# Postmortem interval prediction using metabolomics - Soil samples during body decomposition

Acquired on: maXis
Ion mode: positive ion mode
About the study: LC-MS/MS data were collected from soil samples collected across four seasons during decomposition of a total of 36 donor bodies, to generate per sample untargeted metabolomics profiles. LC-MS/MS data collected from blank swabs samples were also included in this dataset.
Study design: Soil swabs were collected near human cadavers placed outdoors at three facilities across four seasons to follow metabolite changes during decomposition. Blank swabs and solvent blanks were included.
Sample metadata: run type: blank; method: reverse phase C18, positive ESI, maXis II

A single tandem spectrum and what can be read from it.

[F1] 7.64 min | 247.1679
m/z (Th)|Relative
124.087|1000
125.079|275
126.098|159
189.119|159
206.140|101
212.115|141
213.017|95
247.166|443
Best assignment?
Tentative composition C12H19N6+. This scan alone may not settle the call. Confidence 0.84.
Fragment ions: 124.087 = C6H10N3+; 206.140 = C10H16N5+ loss of C2H3N; 247.166 = C12H19N6+ precursor
